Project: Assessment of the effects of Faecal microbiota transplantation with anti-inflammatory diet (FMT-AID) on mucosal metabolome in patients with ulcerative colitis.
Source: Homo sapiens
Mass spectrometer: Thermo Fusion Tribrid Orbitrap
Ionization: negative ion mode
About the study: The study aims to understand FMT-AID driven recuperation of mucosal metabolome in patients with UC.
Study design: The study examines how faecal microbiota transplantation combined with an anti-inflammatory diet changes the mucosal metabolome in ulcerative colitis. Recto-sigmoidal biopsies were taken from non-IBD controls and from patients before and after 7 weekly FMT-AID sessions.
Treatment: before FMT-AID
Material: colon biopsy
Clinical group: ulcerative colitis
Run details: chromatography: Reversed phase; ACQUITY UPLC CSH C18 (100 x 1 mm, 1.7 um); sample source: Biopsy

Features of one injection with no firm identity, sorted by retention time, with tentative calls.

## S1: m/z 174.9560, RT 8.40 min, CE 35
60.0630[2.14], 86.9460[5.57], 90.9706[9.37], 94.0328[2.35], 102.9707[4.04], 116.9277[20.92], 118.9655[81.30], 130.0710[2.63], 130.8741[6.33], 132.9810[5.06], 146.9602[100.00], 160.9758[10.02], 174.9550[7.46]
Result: Reads as calcium adduct ion (CaC3H3O6-).

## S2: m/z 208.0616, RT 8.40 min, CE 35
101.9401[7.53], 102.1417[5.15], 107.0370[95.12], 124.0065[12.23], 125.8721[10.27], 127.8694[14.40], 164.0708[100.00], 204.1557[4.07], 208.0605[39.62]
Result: Tentatively 2-hydroxy-5-(propanoylamino)benzoic acid, CCC(=O)Nc1ccc(O)c(C(=O)O)c1 (C10H11NO4, [M-H]-).
Ranked candidates for C10H11NO4 [M-H]-: 2-hydroxy-5-(propanoylamino)benzoic acid, CCC(=O)Nc1ccc(O)c(C(=O)O)c1: 65%; none of these: 35%
Assigned peaks: 208.0605 = precursor; 164.0708 = C9H10NO2- (loss of CO2); 107.0370 = C6H5NO-•

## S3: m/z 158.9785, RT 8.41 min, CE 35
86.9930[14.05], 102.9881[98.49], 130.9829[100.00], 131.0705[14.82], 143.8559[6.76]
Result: Reads as magnesium adduct ion (MgC3H3O6-).

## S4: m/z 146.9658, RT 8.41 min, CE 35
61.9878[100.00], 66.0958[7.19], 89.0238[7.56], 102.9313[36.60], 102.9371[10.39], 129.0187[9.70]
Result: No annotation. The spectrum may be mixed.

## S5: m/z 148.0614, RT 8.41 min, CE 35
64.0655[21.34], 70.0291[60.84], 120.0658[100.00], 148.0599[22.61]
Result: Tentative composition C5H10NO4-. A better scan would help confirm this.
Assigned peaks: 148.0599 = precursor; 120.0658 = C4H10NO3- (loss of CO); 70.0291 = C3H4NO- (loss of C2H6O3)

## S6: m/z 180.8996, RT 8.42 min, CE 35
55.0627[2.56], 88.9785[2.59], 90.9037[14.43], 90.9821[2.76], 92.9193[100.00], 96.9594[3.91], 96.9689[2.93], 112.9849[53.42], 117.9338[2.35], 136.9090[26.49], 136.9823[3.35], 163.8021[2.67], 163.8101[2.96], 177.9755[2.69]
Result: Likely inorganic or metal-containing ion. The spectrum may be mixed.

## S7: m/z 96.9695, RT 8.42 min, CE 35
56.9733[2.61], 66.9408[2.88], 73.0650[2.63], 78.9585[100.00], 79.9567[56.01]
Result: Likely inorganic or metal-containing ion. The spectrum may be mixed.

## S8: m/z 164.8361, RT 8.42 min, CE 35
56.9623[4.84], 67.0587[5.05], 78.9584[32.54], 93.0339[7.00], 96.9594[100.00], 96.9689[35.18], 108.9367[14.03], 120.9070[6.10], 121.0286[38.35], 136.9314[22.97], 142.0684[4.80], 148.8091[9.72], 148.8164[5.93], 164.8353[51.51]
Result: Likely inorganic or metal-containing ion. The spectrum may be mixed.

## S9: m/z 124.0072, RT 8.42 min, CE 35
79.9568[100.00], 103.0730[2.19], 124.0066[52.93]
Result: Tentatively Taurine, NCCS(=O)(=O)O (C2H7NO3S, [M-H]-). A better scan would help confirm this.
Ranked candidates for C2H7NO3S [M-H]-: Taurine, NCCS(=O)(=O)O: 53%; dimethylsulfamic acid, CN(C)S(=O)(=O)O: 3%; ethylsulfamic acid, CCNS(=O)(=O)O: 3%; none of these: 41%

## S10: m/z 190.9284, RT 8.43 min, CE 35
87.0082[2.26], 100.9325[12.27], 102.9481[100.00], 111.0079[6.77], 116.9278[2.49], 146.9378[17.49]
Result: Likely inorganic or metal-containing ion.

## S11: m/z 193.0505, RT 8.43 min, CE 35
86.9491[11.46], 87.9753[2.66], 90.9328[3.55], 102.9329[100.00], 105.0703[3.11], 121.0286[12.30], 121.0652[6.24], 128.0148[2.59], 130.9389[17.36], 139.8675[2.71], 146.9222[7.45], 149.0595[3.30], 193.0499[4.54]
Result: Tentative composition C10H9O4-. Some main peaks are unassigned, so the spectrum may be mixed.

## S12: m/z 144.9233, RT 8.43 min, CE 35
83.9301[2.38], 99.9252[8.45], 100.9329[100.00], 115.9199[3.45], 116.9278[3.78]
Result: Likely inorganic or metal-containing ion.

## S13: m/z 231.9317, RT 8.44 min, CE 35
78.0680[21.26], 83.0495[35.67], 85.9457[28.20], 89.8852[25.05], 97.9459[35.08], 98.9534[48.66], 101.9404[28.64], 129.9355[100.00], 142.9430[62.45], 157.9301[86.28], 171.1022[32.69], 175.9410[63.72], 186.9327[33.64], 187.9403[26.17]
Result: Likely inorganic or metal-containing ion.

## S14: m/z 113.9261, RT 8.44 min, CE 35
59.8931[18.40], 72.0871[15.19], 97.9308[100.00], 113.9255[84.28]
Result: Likely inorganic or metal-containing ion. A better scan would help confirm this.

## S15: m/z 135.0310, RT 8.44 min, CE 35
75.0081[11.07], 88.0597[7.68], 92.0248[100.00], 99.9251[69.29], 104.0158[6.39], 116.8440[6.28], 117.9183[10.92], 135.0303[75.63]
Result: Precursor loses HNCO to 92.0248. The spectrum may be mixed.
